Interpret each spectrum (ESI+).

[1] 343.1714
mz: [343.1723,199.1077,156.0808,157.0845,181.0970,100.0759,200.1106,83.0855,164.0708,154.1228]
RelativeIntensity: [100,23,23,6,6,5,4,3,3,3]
Tentative composition C15H28NaO7+. This ion alone may not settle the call. RT 263 s.

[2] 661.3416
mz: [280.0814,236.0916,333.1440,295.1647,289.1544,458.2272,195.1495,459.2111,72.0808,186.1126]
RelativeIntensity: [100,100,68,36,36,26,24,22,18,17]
Tentative composition C33H49N4O10+. This ion alone may not settle the call. RT 262 s.
Assigned peaks: 72.0808 C4H10N+; 186.1126 C9H16NO3+; 195.1495 C11H19N2O+; 236.0916 C12H14NO4+; 280.0814 C13H14NO6+; 289.1544 C16H21N2O3+; 295.1647 C15H23N2O4+; 333.1440 C17H21N2O5+; 458.2272 C24H32N3O6+; 459.2111 C24H31N2O7+

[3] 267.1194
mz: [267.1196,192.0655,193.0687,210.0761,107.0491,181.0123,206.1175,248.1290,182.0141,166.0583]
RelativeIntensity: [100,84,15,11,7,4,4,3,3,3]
Tentative composition C12H20NaO5+. This spectrum alone may not be enough to confirm it. RT 255 s.

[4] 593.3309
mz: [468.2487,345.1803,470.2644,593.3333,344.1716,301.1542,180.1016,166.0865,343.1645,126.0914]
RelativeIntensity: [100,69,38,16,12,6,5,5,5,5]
Tentatively Urobilinogen, CCC1=C(C)C(Cc2[nH]c(Cc3[nH]c(CC4NC(=O)C(C)=C4CC)c(C)c3CCC(=O)O)c(CCC(=O)O)c2C)NC1=O (C33H44N4O6, [M+H]+). Class: Tetrapyrroles and derivatives. RT 244 s.
Assigned peaks: 126.0914 C7H12NO+; 166.0865 C9H12NO2+; 180.1016 C10H14NO2+; 301.1542 C17H21N2O3+; 343.1645 C19H23N2O4+; 345.1803 C19H25N2O4+; 468.2487 C26H34N3O5+ loss of C7H11NO; 470.2644 C26H36N3O5+ loss of C7H9NO; 593.3333 C33H45N4O6+ (precursor)
Candidates for C33H44N4O6 [M+H]+, with the chance of each: Urobilinogen, CCC1=C(C)C(Cc2[nH]c(Cc3[nH]c(CC4NC(=O)C(C)=C4CC)c(C)c3CCC(=O)O)c(CCC(=O)O)c2C)NC1=O 0.57; CCC=C(C)C(Cc1[nH]c(C=C2N=C(CC3NC(=O)C(C)=C3CC)C(C)=C2CCC(=O)O)c(CCC(=O)O)c1C)NC=O 0.04; CCC1=C(C)C(Cc2[nH]c(Cc3[nH]c(CC4NC(=O)C(CC)=C4C)c(C)c3CCC(=O)O)c(CCC(=O)O)c2C)NC1=O 0.04; something else 0.35

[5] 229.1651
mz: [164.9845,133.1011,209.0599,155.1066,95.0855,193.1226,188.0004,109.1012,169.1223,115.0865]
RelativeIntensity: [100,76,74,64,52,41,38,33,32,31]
Composition C10H21N4O2+; not identified further. A better scan would help confirm this. RT 263 s.

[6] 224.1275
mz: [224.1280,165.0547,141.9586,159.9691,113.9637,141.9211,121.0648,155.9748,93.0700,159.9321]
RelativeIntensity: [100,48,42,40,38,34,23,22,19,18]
Composition C12H18NO3+; not identified further. A better scan would help confirm this. Much of the strong signal is not assigned to this ion. RT 261 s.

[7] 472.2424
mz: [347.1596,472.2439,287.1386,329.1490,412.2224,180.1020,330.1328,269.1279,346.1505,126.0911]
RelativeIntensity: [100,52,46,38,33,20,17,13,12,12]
Likely formula C25H33N3O6 ([M+H]+, ion C25H34N3O6+). Class: Tetrapyrroles and derivatives. RT 268 s.
Assigned peaks: 126.0911 C7H12NO+; 180.1020 C10H14NO2+; 269.1279 C16H17N2O2+; 287.1386 C16H19N2O3+ loss of C9H15NO3; 329.1490 C18H21N2O4+ loss of C7H13NO2; 330.1328 C18H20NO5+ loss of C7H14N2O; 347.1596 C18H23N2O5+ loss of C7H11NO; 412.2224 C23H30N3O4+ loss of C2H4O2; 472.2439 C25H34N3O6+ (precursor)

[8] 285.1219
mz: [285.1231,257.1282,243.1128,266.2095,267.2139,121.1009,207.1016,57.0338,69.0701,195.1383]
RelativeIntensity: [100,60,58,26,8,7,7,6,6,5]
Tentative composition C16H17N2O3+. RT 250 s.
Assigned peaks: 57.0338 C3H5O+; 69.0701 C5H9+; 121.1009 C9H13+ loss of C7H4N2O3; 207.1016 C12H15O3+ loss of C4H2N2; 243.1128 C14H15N2O2+ loss of C2H2O; 257.1282 C15H17N2O2+ loss of CO; 285.1231 C16H17N2O3+ (precursor)

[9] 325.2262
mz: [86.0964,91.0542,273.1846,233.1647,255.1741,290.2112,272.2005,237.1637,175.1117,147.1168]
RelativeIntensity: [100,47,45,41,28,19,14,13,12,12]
[M]+ of C21H29N2O, probably Denatonium, CC[N+](CC)(CC(=O)Nc1c(C)cccc1C)Cc1ccccc1. RT 275 s.
Assigned peaks: 86.0964 C5H12N+; 91.0542 C7H7+ benzyl/tropylium; 147.1168 C11H15+ loss of C10H14N2O; 175.1117 C12H15O+ loss of C9H14N2; 233.1647 C14H21N2O+ loss of C7H8; 237.1637 C18H21+ loss of C3H8N2O; 255.1741 C18H23O+ loss of C3H6N2; 272.2005 C18H26NO+ loss of C3H3N
Candidates for C21H29N2O [M]+, with the chance of each: Denatonium, CC[N+](CC)(CC(=O)Nc1c(C)cccc1C)Cc1ccccc1 0.83; something else 0.17

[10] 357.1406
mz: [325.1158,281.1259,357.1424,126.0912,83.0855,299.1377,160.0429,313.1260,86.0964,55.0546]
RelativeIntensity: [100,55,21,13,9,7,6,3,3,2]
Likely formula C17H22N2O5 ([M+Na]+, ion C17H22N2NaO5+). RT 246 s.
Assigned peaks: 83.0855 C6H11+; 126.0912 C7H12NO+; 281.1259 C15H18N2NaO2+ loss of C2H4O3; 299.1377 C15H20N2NaO3+ loss of C2H2O2; 325.1158 C16H18N2NaO4+ loss of CH4O; 357.1424 C17H22N2NaO5+ (precursor)

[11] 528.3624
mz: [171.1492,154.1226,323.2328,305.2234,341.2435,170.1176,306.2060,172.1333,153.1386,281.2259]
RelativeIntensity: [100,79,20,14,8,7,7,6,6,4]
By mass alone: 172.1333 C9H18NO2+, 171.1492 C9H19N2O+, 170.1176 C9H16NO2+, 154.1226 C9H16NO+, 153.1386 C9H17N2+. Candidate ion formulas, none certain: C27H50N3O7+ (87% of fragment height). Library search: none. RT 263 s.

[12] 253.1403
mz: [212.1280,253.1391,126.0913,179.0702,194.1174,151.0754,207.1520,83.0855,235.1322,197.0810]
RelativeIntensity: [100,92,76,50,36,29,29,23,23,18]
By mass alone: 83.0855 C6H11+. Formula: undetermined. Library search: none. RT 257 s.

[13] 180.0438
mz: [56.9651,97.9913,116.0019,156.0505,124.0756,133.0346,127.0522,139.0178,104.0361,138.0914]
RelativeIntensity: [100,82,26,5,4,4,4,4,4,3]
Reads as calcium adduct ion (CaC6H10N3O+). RT 266 s.

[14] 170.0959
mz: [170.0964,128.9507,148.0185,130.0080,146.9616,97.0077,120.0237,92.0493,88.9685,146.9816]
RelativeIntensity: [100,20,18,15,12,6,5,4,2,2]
Tentative composition C12H12N+. RT 258 s.

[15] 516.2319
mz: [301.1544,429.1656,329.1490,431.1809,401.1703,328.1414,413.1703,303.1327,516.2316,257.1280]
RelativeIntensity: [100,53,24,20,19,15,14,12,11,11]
Candidate ion formulas, none certain: C26H34N3O8+ (98% of fragment height). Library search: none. RT 266 s.

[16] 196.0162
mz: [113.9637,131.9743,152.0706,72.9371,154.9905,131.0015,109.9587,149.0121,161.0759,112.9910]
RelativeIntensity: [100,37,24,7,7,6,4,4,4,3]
Reads as iron adduct ion (FeC6H10N3O+). RT 267 s.

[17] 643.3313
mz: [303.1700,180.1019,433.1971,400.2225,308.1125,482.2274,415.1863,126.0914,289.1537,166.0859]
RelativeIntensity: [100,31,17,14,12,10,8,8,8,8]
Likely formula C33H46N4O9 ([M+H]+, ion C33H47N4O9+). RT 266 s.
Assigned peaks: 126.0914 C7H12NO+; 166.0859 C9H12NO2+; 180.1019 C10H14NO2+; 289.1537 C16H21N2O3+; 303.1700 C17H23N2O3+; 308.1125 C15H18NO6+; 400.2225 C22H30N3O4+; 415.1863 C22H27N2O6+; 433.1971 C22H29N2O7+; 482.2274 C26H32N3O6+ loss of C7H15NO3

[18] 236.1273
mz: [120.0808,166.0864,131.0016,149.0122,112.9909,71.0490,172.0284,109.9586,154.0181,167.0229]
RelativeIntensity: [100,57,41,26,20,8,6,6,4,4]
Tentative composition C13H18NO3+. A better scan would help confirm this. RT 265 s.
Assigned peaks: 71.0490 C4H7O+ loss of C9H11NO2; 120.0808 C8H10N+ loss of C5H8O3; 166.0864 C9H12NO2+ loss of C4H6O

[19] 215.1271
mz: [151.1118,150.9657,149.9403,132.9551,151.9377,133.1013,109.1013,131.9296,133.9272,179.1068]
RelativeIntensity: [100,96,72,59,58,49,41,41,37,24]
Tentative composition C11H19O4+. Much of the strong signal is not assigned to this ion. RT 267 s.

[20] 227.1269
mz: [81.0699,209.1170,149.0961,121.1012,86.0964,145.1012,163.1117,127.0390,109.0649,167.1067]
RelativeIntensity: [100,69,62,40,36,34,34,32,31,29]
Mass differences fit H2O to 209.1170, C2H4O2 to 167.1067, CH2O2 + H2O to 163.1117, C6H10O4 to 81.0699. By mass alone: 163.1117 C11H15O+, 149.0961 C10H13O+, 127.0390 C6H7O3+, 121.1012 C9H13+, 109.0649 C7H9O+, 86.0964 C5H12N+, 81.0699 C6H9+. Often a marker: 86.0964 (leucine or isoleucine immonium); isomers are possible. Formula: undetermined. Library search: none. RT 243 s.

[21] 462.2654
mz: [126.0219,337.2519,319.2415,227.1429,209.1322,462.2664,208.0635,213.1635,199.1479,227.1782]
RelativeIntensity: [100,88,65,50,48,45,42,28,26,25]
Tentative composition C26H40NO4S+. RT 275 s.
Assigned peaks: 126.0219 C2H8NO3S+; 199.1479 C15H19+; 208.0635 C7H14NO4S+; 209.1322 C16H17+; 213.1635 C16H21+; 227.1429 C16H19O+; 319.2415 C24H31+ loss of C2H9NO4S; 337.2519 C24H33O+ loss of C2H7NO3S; 462.2664 C26H40NO4S+ (precursor)

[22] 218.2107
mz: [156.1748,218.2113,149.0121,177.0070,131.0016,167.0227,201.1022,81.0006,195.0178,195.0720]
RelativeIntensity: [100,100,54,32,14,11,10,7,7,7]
Likely formula C12H27NO2 ([M+H]+, ion C12H28NO2+). RT 242 s.

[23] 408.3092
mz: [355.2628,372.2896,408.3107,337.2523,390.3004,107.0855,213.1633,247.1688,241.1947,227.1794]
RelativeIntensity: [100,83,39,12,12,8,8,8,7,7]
Composition C24H42NO4+; not identified further. Class: Steroids and steroid derivatives. A better scan would help confirm this. RT 267 s.
Assigned peaks: 107.0855 C8H11+; 213.1633 C16H21+ loss of C8H21NO4; 247.1688 C16H23O2+ loss of C8H19NO2; 337.2523 C24H33O+ loss of H9NO3; 355.2628 C24H35O2+ loss of 2 H2O + NH3; 372.2896 C24H38NO2+ loss of 2 H2O; 390.3004 C24H40NO3+ loss of H2O; 408.3107 C24H42NO4+ (precursor)

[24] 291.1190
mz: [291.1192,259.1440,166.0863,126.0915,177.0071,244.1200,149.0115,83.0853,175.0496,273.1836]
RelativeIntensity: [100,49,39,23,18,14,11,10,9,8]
Composition C14H20NaO5+; not identified further. This ion alone may not settle the call. Much of the strong signal is not assigned to this ion. RT 260 s.

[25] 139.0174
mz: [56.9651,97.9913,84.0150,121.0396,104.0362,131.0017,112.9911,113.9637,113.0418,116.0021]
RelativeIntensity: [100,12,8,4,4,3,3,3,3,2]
Reads as calcium adduct ion (CaC4H7N2O+). RT 256 s.

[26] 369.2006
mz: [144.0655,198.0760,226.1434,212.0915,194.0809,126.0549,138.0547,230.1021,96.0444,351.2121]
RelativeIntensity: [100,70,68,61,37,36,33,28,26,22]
Tentative composition C18H29N2O6+. RT 244 s.
Assigned peaks: 96.0444 C5H6NO+; 126.0549 C6H8NO2+; 138.0547 C7H8NO2+; 144.0655 C6H10NO3+; 194.0809 C10H12NO3+ loss of C8H17NO3; 198.0760 C9H12NO4+ loss of C9H17NO2; 212.0915 C10H14NO4+ loss of C8H15NO2; 226.1434 C12H20NO3+ loss of C6H9NO3; 230.1021 C10H16NO5+ loss of C8H13NO

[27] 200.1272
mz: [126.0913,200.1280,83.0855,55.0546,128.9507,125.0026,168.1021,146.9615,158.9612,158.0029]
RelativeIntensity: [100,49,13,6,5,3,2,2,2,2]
Likely formula C10H17NO3 ([M+H]+, ion C10H18NO3+). RT 248 s.
Assigned peaks: 55.0546 C4H7+ loss of C6H11NO3; 83.0855 C6H11+ loss of C4H7NO3; 126.0913 C7H12NO+ loss of C3H6O2; 200.1280 C10H18NO3+ (precursor)

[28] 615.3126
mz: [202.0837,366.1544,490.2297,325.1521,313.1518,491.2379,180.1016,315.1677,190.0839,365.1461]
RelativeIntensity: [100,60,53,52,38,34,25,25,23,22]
Tentatively Urobilinogen, CCC1=C(C)C(Cc2[nH]c(Cc3[nH]c(CC4NC(=O)C(C)=C4CC)c(C)c3CCC(=O)O)c(CCC(=O)O)c2C)NC1=O (C33H44N4O6, [M+Na]+). Class: Tetrapyrroles and derivatives. RT 247 s.
Assigned peaks: 180.1016 C10H14NO2+; 190.0839 C9H13NNaO2+; 202.0837 C10H13NNaO2+; 315.1677 C16H24N2NaO3+; 325.1521 C17H22N2NaO3+; 490.2297 C26H33N3NaO5+ loss of C7H11NO; 491.2379 C26H34N3NaO5+•
Candidates for C33H44N4O6 [M+Na]+, with the chance of each: Urobilinogen, CCC1=C(C)C(Cc2[nH]c(Cc3[nH]c(CC4NC(=O)C(C)=C4CC)c(C)c3CCC(=O)O)c(CCC(=O)O)c2C)NC1=O 0.62; CCC1=C(C)C(Cc2[nH]c(Cc3[nH]c(CC4NC(=O)C(CC)=C4C)c(C)c3CCC(=O)O)c(CCC(=O)O)c2C)NC1=O 0.04; something else 0.34

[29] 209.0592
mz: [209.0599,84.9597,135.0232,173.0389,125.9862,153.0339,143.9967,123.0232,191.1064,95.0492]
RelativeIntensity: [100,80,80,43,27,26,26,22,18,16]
Mass differences fit 2 H2O to 173.0389. By mass alone: 95.0492 C6H7O+. Formula: undetermined. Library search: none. RT 254 s.

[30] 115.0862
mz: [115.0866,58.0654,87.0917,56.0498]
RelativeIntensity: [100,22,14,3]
Tentatively 1,3-Dimethyl-2-imidazolidinone, CN1CCN(C)C1=O (C5H10N2O, [M+H]+). RT 256 s.
Assigned peaks: 56.0498 C3H6N+ loss of C2H5NO; 58.0654 C3H8N+ loss of C2H3NO; 87.0917 C4H11N2+ loss of CO; 115.0866 C5H11N2O+ (precursor)
Candidates for C5H10N2O [M+H]+, with the chance of each: 1,3-Dimethyl-2-imidazolidinone, CN1CCN(C)C1=O 0.68; 1-methylpiperazin-2-one, CN1CCNCC1=O 0.07; something else 0.25

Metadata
Species: Hyaena hyaena
Instrument: Q Exactive
Preparation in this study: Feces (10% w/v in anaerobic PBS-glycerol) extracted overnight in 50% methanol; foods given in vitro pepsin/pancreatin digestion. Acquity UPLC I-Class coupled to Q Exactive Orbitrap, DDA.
Material: feces
Extract: 50% methanol
Method: LC-MS/MS, Q Exactive, DDA
Title: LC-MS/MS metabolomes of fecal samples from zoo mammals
